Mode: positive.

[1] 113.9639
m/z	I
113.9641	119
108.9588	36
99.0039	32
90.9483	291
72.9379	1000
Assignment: Likely iron adduct ion: FeC2H4NO+. Estimated probability 0.96.

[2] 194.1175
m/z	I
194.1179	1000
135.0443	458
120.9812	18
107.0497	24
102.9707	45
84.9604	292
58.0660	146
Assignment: [M]+ of C11H16NO2; best candidate, uncertain: (4-carboxyphenyl)methyl-trimethylazanium, C[N+](C)(C)Cc1ccc(C(=O)O)cc1. Estimated probability 0.53.
Structure candidates for C11H16NO2 [M]+, most likely first: (4-carboxyphenyl)methyl-trimethylazanium, C[N+](C)(C)Cc1ccc(C(=O)O)cc1, p=53%; (3-carboxyphenyl)methyl-trimethylazanium, C[N+](C)(C)Cc1cccc(C(=O)O)c1, p=5%; other, p=42%
Peak formulas, by exact mass: m/z 58.0660 C3H8N+; m/z 107.0497 C7H7O+ (loss of C4H9NO); m/z 135.0443 C8H7O2+ (loss of C3H9N); m/z 194.1179 C11H16NO2+ (precursor)

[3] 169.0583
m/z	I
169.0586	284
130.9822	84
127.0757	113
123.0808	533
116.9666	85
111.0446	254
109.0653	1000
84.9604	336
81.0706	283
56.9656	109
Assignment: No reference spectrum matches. No confident formula.

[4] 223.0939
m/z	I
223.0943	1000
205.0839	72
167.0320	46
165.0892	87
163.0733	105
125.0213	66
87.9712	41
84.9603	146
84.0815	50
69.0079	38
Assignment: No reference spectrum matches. No confident formula. Precursor loses H2O to 205.0839, C4H8 to 167.0320, C2H4O2 to 163.0733.

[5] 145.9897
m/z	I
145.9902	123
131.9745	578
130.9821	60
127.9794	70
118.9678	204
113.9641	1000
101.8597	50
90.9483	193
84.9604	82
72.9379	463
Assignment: Reads as inorganic or metal-containing ion. Estimated probability 0.80.

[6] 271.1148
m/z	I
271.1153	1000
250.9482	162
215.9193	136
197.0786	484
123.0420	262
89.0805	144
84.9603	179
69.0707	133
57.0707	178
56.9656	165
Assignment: Best ion formula, uncertain: C11H20NaO6+. This spectrum alone may not be enough to confirm it.

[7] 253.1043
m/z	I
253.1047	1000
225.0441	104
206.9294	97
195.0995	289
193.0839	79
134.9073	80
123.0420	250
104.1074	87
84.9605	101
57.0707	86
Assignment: Best ion formula, uncertain: C11H18NaO5+. This spectrum alone may not be enough to confirm it.

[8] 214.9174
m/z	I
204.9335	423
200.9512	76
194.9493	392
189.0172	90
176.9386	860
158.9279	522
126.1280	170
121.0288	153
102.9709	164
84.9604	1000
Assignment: Reads as inorganic or metal-containing ion. Estimated probability 0.80.

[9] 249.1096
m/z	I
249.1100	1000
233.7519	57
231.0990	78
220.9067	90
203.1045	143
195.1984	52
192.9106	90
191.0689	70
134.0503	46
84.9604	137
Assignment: Best ion formula, uncertain: C12H18NaO4+. This ion alone may not settle the call.

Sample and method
Acquired on: Q Exactive
Preparation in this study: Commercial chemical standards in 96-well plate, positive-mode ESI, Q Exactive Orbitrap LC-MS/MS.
Run details: method: positive ESI, Q Exactive Orbitrap; run type: standard
Data set: MSMS-Chooser - GNPS00005
MassIVE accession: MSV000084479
